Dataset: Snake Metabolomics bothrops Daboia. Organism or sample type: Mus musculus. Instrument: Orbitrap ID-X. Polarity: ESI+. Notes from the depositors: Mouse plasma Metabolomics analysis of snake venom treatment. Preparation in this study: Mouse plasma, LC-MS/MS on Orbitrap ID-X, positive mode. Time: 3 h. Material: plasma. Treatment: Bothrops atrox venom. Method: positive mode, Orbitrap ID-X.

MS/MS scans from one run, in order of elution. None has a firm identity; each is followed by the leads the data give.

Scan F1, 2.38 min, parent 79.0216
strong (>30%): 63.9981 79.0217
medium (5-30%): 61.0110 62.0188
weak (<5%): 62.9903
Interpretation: Dimethyl sulfoxide, C[S+](C)[O-]; C2H6OS, [M+H]+. No standard was run.
Chance of each structure for C2H6OS [M+H]+: 0.90 Dimethyl sulfoxide, C[S+](C)[O-]; 0.10 not listed
Fragment ions: 79.0217 C2H7OS+ precursor; 61.0110 C2H5S+ (H2O lost)

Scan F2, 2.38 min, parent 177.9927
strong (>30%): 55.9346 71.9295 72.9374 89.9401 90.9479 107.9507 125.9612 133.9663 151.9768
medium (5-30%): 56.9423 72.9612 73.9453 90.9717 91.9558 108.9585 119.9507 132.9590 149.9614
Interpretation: Reads as inorganic or metal-containing ion.

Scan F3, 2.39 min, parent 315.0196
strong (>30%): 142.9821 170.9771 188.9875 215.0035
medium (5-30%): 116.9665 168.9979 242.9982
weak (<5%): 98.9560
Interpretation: Reads as inorganic or metal-containing ion. A better scan would help confirm this.

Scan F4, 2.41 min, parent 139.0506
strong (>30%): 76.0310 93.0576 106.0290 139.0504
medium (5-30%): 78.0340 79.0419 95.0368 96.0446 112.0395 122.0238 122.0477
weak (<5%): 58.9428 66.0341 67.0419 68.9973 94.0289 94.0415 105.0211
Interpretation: Composition C6H7N2O2+; not identified further.

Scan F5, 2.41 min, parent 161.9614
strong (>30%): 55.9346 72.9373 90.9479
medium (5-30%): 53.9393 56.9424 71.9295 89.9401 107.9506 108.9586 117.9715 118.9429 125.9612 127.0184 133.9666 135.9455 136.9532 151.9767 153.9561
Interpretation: Reads as inorganic or metal-containing ion.

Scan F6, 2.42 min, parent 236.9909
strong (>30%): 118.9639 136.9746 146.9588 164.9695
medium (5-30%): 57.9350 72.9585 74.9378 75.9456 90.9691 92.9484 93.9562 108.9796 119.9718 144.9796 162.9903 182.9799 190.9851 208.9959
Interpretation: Reads as inorganic or metal-containing ion.

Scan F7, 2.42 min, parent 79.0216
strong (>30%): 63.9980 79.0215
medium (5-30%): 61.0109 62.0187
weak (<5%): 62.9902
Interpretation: Dimethyl sulfoxide, C[S+](C)[O-]; C2H6OS, [M+H]+. No standard was run.
Chance of each structure for C2H6OS [M+H]+: 0.90 Dimethyl sulfoxide, C[S+](C)[O-]; 0.10 not listed
Fragment ions: 79.0215 C2H7OS+ precursor; 62.9902 CH3OS+ (CH4 lost); 61.0109 C2H5S+ (H2O lost)

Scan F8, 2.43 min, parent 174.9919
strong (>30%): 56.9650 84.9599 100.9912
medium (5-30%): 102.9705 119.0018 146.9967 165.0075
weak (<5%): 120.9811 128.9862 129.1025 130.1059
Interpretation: Likely calcium adduct ion: CaC4H7O5+.

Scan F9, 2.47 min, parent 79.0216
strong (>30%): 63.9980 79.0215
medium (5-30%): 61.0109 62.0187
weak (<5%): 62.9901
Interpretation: Dimethyl sulfoxide, C[S+](C)[O-]; C2H6OS, [M+H]+. No standard was run.
Chance of each structure for C2H6OS [M+H]+: 0.90 Dimethyl sulfoxide, C[S+](C)[O-]; 0.10 not listed
Fragment ions: 79.0215 C2H7OS+ precursor; 62.9901 CH3OS+ (CH4 lost); 61.0109 C2H5S+ (H2O lost)

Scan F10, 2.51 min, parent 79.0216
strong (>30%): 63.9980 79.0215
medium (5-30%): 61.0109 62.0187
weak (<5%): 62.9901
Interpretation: Dimethyl sulfoxide, C[S+](C)[O-]; C2H6OS, [M+H]+. No standard was run.
Chance of each structure for C2H6OS [M+H]+: 0.90 Dimethyl sulfoxide, C[S+](C)[O-]; 0.10 not listed
Fragment ions: 79.0215 C2H7OS+ precursor; 62.9901 CH3OS+ (CH4 lost); 61.0109 C2H5S+ (H2O lost)

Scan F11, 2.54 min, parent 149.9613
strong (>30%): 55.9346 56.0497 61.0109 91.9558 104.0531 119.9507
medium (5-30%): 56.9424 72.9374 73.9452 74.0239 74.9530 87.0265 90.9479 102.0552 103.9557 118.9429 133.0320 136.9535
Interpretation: Reads as inorganic or metal-containing ion. A better scan would help confirm this.

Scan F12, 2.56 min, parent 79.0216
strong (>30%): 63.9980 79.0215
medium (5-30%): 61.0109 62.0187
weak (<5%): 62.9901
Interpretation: Dimethyl sulfoxide, C[S+](C)[O-]; C2H6OS, [M+H]+. No standard was run.
Chance of each structure for C2H6OS [M+H]+: 0.90 Dimethyl sulfoxide, C[S+](C)[O-]; 0.10 not listed
Fragment ions: 79.0215 C2H7OS+ precursor; 62.9901 CH3OS+ (CH4 lost); 61.0109 C2H5S+ (H2O lost)

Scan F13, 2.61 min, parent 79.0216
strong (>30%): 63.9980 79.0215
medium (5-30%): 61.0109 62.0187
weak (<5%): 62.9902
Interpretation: Dimethyl sulfoxide, C[S+](C)[O-]; C2H6OS, [M+H]+. No standard was run.
Chance of each structure for C2H6OS [M+H]+: 0.90 Dimethyl sulfoxide, C[S+](C)[O-]; 0.10 not listed
Fragment ions: 79.0215 C2H7OS+ precursor; 62.9902 CH3OS+ (CH4 lost); 61.0109 C2H5S+ (H2O lost)

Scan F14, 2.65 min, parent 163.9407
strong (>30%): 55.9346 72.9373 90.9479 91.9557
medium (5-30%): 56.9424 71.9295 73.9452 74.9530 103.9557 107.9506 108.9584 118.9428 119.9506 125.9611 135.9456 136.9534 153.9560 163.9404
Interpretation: Reads as inorganic or metal-containing ion.

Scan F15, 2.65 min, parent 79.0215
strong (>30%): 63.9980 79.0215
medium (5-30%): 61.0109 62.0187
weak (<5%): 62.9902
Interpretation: Dimethyl sulfoxide, C[S+](C)[O-]; C2H6OS, [M+H]+. No standard was run.
Chance of each structure for C2H6OS [M+H]+: 0.90 Dimethyl sulfoxide, C[S+](C)[O-]; 0.10 not listed
Fragment ions: 79.0215 C2H7OS+ precursor; 62.9902 CH3OS+ (CH4 lost); 61.0109 C2H5S+ (H2O lost)

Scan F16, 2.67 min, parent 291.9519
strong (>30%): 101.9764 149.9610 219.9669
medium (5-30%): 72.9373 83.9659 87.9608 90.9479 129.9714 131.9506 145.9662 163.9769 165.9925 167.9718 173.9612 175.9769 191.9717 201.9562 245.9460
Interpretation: Reads as inorganic or metal-containing ion.

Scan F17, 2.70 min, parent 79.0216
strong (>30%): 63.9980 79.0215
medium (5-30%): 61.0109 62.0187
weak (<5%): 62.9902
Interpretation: Dimethyl sulfoxide, C[S+](C)[O-]; C2H6OS, [M+H]+. No standard was run.
Chance of each structure for C2H6OS [M+H]+: 0.90 Dimethyl sulfoxide, C[S+](C)[O-]; 0.10 not listed
Fragment ions: 79.0215 C2H7OS+ precursor; 62.9902 CH3OS+ (CH4 lost); 61.0109 C2H5S+ (H2O lost)

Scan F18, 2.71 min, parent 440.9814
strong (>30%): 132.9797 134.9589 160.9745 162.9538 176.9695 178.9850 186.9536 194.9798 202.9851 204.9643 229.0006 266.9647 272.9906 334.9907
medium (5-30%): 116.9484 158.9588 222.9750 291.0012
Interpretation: Reads as inorganic or metal-containing ion.

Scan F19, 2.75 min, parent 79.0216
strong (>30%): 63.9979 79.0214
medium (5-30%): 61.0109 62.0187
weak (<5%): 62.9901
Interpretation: Dimethyl sulfoxide, C[S+](C)[O-]; C2H6OS, [M+H]+. No standard was run.
Chance of each structure for C2H6OS [M+H]+: 0.90 Dimethyl sulfoxide, C[S+](C)[O-]; 0.10 not listed
Fragment ions: 79.0214 C2H7OS+ precursor; 62.9901 CH3OS+ (CH4 lost); 61.0109 C2H5S+ (H2O lost)

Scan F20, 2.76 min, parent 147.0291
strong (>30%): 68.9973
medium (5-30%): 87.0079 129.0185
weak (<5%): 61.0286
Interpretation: [M+H]+ of C5H6O5, probably Acetonedicarboxylic acid, O=C(O)CC(=O)CC(=O)O.
Chance of each structure for C5H6O5 [M+H]+: 0.79 Acetonedicarboxylic acid, O=C(O)CC(=O)CC(=O)O; 0.21 not listed
Fragment ions: 129.0185 C5H5O4+ (H2O lost); 87.0079 C3H3O3+ (C2H4O2 lost); 68.9973 C3HO2+ (C2H6O3 lost)

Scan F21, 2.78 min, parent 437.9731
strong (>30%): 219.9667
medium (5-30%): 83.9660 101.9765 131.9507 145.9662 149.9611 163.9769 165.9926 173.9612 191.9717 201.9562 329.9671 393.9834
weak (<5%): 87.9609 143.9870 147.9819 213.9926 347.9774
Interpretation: Reads as inorganic or metal-containing ion.

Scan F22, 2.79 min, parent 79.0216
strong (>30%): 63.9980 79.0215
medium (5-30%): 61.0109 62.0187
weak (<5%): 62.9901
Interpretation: Dimethyl sulfoxide, C[S+](C)[O-]; C2H6OS, [M+H]+. No standard was run.
Chance of each structure for C2H6OS [M+H]+: 0.90 Dimethyl sulfoxide, C[S+](C)[O-]; 0.10 not listed
Fragment ions: 79.0215 C2H7OS+ precursor; 62.9901 CH3OS+ (CH4 lost); 61.0109 C2H5S+ (H2O lost)

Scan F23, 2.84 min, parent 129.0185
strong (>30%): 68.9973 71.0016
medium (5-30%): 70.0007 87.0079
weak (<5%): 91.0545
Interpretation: Composition C5H5O4+; not identified further. This ion alone may not settle the call. Some main peaks are unassigned, so the spectrum may be mixed.

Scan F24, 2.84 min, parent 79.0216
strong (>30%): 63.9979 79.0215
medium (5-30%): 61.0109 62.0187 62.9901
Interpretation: Dimethyl sulfoxide, C[S+](C)[O-]; C2H6OS, [M+H]+. No standard was run.
Chance of each structure for C2H6OS [M+H]+: 0.90 Dimethyl sulfoxide, C[S+](C)[O-]; 0.10 not listed
Fragment ions: 79.0215 C2H7OS+ precursor; 62.9901 CH3OS+ (CH4 lost); 61.0109 C2H5S+ (H2O lost)

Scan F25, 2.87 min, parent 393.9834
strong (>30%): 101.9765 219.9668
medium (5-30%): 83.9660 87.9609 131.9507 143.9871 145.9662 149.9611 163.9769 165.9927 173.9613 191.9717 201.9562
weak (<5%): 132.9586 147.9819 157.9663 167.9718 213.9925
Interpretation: Reads as inorganic or metal-containing ion.
